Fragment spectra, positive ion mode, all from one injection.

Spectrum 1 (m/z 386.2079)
83.051 6
129.069 1
133.064 1
175.015 4 C6H8O4P+
227.049 2
257.056 8
313.119 88 C15H22O5P+ loss of C4H11N
351.193 2
369.182 100 C19H30O5P+ loss of NH3
386.207 18 C19H33NO5P+ (precursor)
Assignment: Ion formula probably C19H33NO5P+. Estimated probability 0.57. tR 0.7 min.

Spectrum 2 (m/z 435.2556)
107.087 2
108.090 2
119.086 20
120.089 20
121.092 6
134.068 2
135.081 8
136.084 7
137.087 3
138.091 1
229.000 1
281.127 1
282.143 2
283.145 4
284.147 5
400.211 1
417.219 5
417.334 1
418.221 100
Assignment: Fragments with one fitting formula: 135.081 C9H11O+, 119.086 C9H11+. No confident formula. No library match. tR 0.6 min.

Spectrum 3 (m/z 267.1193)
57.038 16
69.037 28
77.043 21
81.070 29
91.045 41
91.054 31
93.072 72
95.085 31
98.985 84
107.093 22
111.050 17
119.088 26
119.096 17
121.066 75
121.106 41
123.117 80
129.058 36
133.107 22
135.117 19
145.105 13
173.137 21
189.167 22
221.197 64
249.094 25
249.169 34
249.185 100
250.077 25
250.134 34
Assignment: Fragments with one fitting formula: 135.117 C10H15+, 123.117 C9H15+, 95.085 C7H11+, 91.054 C7H7+, 81.070 C6H9+. Commonly read as 91.054 (benzyl or tropylium), though other structures fit. No confident formula. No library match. tR 0.6 min.

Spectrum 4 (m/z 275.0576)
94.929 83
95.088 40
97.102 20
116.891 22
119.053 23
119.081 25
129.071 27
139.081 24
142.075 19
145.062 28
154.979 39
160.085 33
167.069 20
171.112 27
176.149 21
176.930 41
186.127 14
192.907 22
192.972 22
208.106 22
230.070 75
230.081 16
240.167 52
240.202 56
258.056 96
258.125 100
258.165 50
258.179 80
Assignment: Fragments with one fitting formula: 129.071 C10H9+, 97.102 C7H13+. No confident formula. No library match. tR 0.5 min.

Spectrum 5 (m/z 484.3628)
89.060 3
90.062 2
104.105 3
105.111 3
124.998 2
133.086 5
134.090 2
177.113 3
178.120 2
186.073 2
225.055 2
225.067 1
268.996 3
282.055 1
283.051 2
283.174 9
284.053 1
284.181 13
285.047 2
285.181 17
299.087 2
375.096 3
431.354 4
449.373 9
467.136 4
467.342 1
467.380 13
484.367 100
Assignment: Fragments with one fitting formula: 89.060 C4H9O2+. Commonly read as 89.060 (polyethylene glycol unit), though other structures fit. No confident formula. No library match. tR 2.0 min.

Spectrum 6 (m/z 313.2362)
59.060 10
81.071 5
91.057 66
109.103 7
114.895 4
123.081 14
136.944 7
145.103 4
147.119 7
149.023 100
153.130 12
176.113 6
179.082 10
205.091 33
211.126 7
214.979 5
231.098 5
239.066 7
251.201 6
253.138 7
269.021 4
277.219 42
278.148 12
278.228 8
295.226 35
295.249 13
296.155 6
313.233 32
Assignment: Ion formula probably C18H33O4+. tR 0.5 min.

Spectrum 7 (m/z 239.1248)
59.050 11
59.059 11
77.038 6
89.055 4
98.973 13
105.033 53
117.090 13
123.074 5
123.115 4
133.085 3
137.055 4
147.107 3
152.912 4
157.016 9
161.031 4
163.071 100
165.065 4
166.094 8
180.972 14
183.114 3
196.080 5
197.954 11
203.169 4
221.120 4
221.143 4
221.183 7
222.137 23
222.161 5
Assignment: Fragments with one fitting formula: 59.050 C3H7O+. No confident formula. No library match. tR 0.1 min.

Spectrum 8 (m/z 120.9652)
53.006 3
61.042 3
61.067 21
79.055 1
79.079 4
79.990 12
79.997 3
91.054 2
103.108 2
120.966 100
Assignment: No confident formula. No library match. tR 0.4 min.

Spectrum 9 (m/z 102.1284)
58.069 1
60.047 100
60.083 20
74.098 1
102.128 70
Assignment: Ion formula probably C6H16N+. tR 1.1 min.

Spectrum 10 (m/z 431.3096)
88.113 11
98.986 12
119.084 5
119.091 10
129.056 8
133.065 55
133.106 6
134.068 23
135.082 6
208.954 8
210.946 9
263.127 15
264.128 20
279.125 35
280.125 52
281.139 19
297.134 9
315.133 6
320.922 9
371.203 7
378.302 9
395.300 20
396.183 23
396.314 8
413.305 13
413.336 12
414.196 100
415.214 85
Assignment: Ion formula probably C22H43N2O6+. The call may need more than this one scan. tR 0.9 min.

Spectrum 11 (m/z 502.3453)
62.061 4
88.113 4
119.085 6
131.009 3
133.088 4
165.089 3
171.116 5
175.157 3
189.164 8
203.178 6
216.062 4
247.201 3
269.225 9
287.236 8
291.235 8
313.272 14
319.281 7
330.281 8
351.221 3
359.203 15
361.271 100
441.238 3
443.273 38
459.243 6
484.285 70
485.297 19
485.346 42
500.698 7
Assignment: Neutral losses: C3H9N to 443.273. Fragments with one fitting formula: 119.085 C9H11+. No confident formula. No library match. tR 1.4 min.

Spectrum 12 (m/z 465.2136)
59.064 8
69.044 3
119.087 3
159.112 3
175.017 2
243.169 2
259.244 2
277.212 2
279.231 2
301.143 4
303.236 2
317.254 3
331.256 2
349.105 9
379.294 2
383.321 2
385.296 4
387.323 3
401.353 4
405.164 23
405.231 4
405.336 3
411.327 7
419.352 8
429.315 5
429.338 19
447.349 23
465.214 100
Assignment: Fragments with one fitting formula: 119.087 C9H11+, 69.044 C3H5N2+. No confident formula. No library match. tR 1.0 min.

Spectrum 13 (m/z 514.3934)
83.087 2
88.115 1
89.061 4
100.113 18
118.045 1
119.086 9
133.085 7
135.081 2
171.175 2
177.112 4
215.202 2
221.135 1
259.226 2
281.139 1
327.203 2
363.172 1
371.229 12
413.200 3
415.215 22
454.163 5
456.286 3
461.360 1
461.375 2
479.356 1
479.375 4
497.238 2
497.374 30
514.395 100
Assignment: Ion formula probably C25H56NO9+. This scan alone may not settle the call. tR 0.9 min.

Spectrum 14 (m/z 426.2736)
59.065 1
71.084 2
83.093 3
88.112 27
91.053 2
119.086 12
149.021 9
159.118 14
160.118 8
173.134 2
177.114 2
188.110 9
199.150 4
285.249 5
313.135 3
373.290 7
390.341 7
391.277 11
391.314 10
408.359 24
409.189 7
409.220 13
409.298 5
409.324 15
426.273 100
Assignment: Fragments with one fitting formula: 119.086 C9H11+, 91.053 C7H7+, 88.112 C5H14N+. No confident formula. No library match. tR 1.1 min.

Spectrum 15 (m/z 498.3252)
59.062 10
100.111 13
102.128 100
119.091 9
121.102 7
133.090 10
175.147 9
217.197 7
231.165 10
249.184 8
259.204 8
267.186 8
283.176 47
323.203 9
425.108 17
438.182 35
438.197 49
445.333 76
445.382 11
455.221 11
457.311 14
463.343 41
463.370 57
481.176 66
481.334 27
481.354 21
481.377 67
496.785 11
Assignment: Fragments with one fitting formula: 121.102 C9H13+, 102.128 C6H16N+, 100.111 C6H14N+. No confident formula. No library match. tR 1.0 min.

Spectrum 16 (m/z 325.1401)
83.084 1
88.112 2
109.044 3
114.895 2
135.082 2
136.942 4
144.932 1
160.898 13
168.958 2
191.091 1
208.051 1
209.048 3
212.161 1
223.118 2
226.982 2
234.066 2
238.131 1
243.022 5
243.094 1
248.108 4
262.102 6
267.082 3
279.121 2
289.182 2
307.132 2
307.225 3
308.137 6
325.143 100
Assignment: Neutral losses: H2O to 307.132. Fragments with one fitting formula: 88.112 C5H14N+. No confident formula. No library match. tR 0.5 min.

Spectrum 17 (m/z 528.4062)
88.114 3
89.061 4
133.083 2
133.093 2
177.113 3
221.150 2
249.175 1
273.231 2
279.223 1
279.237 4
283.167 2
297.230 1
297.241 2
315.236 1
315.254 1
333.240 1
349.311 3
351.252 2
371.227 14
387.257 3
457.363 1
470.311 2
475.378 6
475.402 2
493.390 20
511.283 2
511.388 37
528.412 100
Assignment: Ion formula probably C26H58NO9+. The call may need more than this one scan. tR 1.0 min.

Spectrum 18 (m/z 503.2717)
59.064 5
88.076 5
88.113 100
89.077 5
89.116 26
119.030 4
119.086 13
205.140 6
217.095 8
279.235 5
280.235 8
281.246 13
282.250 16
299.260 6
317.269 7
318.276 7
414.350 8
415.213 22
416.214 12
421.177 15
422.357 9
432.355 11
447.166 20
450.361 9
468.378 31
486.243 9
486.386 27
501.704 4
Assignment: Fragments with one fitting formula: 119.086 C9H11+, 88.113 C5H14N+, 88.076 C4H10NO+. No confident formula. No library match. tR 0.9 min.

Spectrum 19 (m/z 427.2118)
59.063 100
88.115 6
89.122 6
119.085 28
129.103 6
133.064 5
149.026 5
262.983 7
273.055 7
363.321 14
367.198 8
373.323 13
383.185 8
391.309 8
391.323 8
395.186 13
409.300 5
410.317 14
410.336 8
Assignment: Neutral losses: CH4O to 395.186. Fragments with one fitting formula: 129.103 C6H13N2O+, 119.085 C9H11+. No confident formula. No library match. tR 1.0 min.

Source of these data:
Sample: run type: pooled QC; method: reversed-phase LC-MS QTOF positive mode
Title: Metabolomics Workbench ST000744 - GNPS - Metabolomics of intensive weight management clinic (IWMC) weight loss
